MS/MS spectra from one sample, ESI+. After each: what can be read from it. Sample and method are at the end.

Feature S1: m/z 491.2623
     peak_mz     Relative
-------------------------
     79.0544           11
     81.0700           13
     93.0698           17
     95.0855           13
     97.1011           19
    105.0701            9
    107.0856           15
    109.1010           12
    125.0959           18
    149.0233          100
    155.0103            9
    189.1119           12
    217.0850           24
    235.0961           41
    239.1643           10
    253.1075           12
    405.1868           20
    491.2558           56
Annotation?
By mass alone: 125.0959 C8H13O+, 107.0856 C8H11+, 97.1011 C7H13+, 93.0698 C7H9+, 81.0700 C6H9+. Retention 5.7 min.

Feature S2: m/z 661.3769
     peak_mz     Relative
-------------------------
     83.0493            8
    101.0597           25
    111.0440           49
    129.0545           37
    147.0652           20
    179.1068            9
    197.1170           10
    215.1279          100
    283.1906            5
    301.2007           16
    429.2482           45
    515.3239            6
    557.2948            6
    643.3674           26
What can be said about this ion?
Ion formula probably C33H57O13+. This ion alone may not settle the call. (p = 0.81). Retention 5.7 min.

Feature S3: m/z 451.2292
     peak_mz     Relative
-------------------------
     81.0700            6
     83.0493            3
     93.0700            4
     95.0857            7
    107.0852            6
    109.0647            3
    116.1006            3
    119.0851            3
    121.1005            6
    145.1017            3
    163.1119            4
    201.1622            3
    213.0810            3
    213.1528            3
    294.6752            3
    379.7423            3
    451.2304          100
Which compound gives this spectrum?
Ion formula probably C22H36NaO8+. This ion alone may not settle the call. (p = 0.83). Retention 5.9 min.

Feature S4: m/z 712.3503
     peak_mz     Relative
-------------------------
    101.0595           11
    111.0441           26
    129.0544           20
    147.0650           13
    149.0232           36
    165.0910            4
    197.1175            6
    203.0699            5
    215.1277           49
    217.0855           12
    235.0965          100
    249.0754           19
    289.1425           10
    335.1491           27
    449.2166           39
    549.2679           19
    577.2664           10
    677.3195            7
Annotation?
By mass alone: 147.0650 C6H11O4+, 129.0544 C6H9O3+, 111.0441 C6H7O2+, 101.0595 C5H9O2+. Retention 5.9 min.

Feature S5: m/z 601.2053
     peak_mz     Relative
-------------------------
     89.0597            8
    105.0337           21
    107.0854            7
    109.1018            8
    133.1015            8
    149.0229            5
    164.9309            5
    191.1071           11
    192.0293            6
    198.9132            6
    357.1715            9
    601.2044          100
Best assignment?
By mass alone: 149.0229 C8H5O3+, 133.1015 C10H13+, 107.0854 C8H11+, 89.0597 C4H9O2+. Retention 6.0 min.

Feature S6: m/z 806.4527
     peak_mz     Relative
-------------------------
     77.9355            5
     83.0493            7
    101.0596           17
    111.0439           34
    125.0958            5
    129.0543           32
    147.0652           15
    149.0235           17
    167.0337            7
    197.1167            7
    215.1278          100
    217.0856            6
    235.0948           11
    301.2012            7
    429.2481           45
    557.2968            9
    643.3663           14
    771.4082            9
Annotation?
Likely formula C39H64O16 ([M+NH4]+, ion C39H68NO16+). (p = 0.79). Retention 6.0 min.

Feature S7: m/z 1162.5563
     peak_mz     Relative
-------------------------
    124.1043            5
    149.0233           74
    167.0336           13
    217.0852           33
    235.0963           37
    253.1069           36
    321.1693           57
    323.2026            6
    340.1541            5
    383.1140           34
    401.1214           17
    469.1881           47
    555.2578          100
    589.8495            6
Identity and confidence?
Likely formula C31H40O10 ([2M+NH4]+, ion C62H84NO20+). This ion alone may not settle the call. (p = 0.88). Retention 6.0 min.

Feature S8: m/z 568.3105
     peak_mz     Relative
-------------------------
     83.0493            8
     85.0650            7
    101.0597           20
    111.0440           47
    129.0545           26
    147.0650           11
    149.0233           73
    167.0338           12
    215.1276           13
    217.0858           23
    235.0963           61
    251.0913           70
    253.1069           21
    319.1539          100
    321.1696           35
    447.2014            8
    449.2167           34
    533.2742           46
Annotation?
Tentative formulas, best first: C29H46NO10+ 0.45. Precursor loses H2O + NH3 to 533.2742. By mass alone: 147.0650 C6H11O4+, 129.0545 C6H9O3+, 111.0440 C6H7O2+, 101.0597 C5H9O2+, 83.0493 C5H7O+. Retention 6.1 min.

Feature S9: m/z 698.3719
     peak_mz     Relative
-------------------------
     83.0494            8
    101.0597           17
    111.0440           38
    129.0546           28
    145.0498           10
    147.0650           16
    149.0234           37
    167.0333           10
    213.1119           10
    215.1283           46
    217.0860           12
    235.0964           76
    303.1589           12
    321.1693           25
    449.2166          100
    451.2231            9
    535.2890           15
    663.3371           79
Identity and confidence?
By mass alone: 147.0650 C6H11O4+, 145.0498 C6H9O4+, 129.0546 C6H9O3+, 111.0440 C6H7O2+, 101.0597 C5H9O2+. Retention 6.1 min.

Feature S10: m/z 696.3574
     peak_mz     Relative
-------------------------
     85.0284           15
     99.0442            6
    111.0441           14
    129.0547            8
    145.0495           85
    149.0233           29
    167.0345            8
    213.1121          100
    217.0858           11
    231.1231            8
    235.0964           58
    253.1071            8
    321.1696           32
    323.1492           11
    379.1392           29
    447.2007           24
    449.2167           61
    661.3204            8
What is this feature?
Tentative formulas, best first: C35H54NO13+ 0.16. By mass alone: 145.0495 C6H9O4+, 129.0547 C6H9O3+, 111.0441 C6H7O2+, 99.0442 C5H7O2+, 85.0284 C4H5O2+. Retention 6.1 min.

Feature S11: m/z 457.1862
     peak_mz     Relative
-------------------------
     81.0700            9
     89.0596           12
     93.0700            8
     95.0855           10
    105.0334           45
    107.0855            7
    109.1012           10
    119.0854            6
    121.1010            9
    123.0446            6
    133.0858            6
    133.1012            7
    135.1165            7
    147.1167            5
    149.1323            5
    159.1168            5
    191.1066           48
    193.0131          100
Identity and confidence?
Tentative formulas, best first: C25H29O8+ 0.83. Under C25H29O8+: main product ions: 193.0131 C9H5O5+, 191.1066 C12H15O2+. Retention 6.1 min.

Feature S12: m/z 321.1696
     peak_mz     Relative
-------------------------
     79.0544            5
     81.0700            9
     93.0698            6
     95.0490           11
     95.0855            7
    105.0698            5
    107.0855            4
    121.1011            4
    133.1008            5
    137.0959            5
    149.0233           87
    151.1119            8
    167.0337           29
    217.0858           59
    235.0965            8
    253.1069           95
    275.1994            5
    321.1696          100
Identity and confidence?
Ion formula probably C18H25O5+. (p = 0.89). Retention 6.2 min.

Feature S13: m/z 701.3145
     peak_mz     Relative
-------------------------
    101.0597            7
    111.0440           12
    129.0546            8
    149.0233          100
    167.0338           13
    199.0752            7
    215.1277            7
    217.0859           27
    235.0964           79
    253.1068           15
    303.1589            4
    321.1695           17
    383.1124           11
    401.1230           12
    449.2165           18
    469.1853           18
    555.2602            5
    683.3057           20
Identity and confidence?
Ion formula probably C37H49O13+. This ion alone may not settle the call. (p = 0.67). Retention 6.3 min.

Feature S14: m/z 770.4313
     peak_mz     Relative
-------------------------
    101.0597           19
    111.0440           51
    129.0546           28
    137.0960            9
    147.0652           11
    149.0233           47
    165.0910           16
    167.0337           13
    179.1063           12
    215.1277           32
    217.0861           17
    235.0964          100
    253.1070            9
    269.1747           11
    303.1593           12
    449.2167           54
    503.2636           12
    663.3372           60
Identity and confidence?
By mass alone: 165.0910 C10H13O2+, 147.0652 C6H11O4+, 129.0546 C6H9O3+, 111.0440 C6H7O2+, 101.0597 C5H9O2+. Retention 6.3 min.

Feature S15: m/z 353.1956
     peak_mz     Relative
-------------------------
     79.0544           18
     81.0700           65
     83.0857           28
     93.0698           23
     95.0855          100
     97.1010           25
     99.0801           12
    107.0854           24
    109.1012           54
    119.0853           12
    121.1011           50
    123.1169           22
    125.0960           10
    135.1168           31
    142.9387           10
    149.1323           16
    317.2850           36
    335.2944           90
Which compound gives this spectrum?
Ion formula probably C19H29O6+. (p = 0.83). Retention 6.4 min.

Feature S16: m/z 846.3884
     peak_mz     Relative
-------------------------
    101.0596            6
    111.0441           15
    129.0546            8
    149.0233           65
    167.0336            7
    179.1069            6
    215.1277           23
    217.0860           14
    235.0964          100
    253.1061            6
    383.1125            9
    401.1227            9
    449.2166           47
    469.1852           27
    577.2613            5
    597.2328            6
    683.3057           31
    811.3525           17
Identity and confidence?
Precursor loses H2O + NH3 to 811.3525. By mass alone: 129.0546 C6H9O3+, 111.0441 C6H7O2+, 101.0596 C5H9O2+. Retention 6.4 min.

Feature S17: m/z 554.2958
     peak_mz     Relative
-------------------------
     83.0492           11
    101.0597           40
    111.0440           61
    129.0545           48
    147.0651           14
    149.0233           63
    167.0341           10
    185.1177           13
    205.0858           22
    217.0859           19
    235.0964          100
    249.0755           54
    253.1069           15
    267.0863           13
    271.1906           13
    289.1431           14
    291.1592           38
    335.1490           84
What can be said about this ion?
Ion formula probably C28H44NO10+. (p = 0.83). Retention 6.4 min.

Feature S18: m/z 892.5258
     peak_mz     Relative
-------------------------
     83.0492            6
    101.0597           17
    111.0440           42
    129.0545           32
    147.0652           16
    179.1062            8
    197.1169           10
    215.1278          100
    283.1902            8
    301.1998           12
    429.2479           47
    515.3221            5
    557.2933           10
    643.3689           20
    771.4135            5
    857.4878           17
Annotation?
Peaks explained: 429.2479 C22H37O8+, 215.1278 C11H19O4+, 129.0545 C6H9O3+, 111.0440 C6H7O2+. Ion formula probably C44H78NO17+. (p = 0.60). Retention 6.5 min.

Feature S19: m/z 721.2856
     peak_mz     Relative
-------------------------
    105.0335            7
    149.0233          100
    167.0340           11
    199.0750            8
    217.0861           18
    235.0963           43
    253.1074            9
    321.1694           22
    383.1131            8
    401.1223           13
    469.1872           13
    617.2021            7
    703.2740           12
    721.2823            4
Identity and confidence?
Tentative formulas, best first: C39H45O13+ 0.88. If right, neutral C39H44O13, [M+H]+. Precursor loses H2O to 703.2740. Retention 6.5 min.

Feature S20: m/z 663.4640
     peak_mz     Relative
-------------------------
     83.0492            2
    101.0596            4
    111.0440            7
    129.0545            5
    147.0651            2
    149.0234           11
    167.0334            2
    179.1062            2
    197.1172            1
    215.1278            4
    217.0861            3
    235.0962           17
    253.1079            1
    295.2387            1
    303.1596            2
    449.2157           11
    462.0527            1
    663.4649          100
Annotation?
Ion formula probably C33H68NaO11+. This ion alone may not settle the call. (p = 0.68). Retention 6.6 min.

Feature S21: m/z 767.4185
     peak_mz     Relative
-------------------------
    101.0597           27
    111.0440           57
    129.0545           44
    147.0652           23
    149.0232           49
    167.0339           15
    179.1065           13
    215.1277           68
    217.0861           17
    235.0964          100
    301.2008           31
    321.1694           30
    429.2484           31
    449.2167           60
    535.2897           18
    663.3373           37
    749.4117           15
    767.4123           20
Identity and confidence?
By mass alone: 147.0652 C6H11O4+, 129.0545 C6H9O3+, 111.0440 C6H7O2+, 101.0597 C5H9O2+. Retention 6.6 min.

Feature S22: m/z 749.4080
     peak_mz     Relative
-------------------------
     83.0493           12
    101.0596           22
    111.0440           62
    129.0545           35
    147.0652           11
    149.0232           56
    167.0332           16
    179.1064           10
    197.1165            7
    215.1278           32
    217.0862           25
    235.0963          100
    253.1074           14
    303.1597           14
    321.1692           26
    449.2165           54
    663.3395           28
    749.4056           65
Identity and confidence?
By mass alone: 147.0652 C6H11O4+, 129.0545 C6H9O3+, 111.0440 C6H7O2+, 101.0596 C5H9O2+, 83.0493 C5H7O+. Retention 6.6 min.

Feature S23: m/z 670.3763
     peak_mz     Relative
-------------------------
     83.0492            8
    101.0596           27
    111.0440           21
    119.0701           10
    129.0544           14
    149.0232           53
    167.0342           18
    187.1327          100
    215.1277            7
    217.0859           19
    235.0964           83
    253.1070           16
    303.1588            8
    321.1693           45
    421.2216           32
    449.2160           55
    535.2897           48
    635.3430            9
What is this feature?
By mass alone: 129.0544 C6H9O3+, 119.0701 C5H11O3+, 111.0440 C6H7O2+, 101.0596 C5H9O2+, 83.0492 C5H7O+. Retention 6.6 min.

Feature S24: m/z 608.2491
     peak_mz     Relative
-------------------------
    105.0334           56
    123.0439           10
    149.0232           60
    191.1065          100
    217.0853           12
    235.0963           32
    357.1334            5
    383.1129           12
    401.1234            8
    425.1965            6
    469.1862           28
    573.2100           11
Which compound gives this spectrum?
Tentative formulas, best first: C33H38NO10+ 0.59. By mass alone: 123.0439 C7H7O2+. Retention 6.6 min.

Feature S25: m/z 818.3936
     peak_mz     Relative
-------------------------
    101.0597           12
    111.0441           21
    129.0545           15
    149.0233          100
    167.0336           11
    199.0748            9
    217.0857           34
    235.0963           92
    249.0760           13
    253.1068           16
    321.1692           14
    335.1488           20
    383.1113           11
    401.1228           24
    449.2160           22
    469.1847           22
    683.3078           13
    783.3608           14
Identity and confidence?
By mass alone: 129.0545 C6H9O3+, 111.0441 C6H7O2+, 101.0597 C5H9O2+. Retention 6.7 min.

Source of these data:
Study organism: Homo sapiens
Instrument: Q Exactive
This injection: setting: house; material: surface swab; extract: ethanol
Data set: Homechem LCMS data
Keywords: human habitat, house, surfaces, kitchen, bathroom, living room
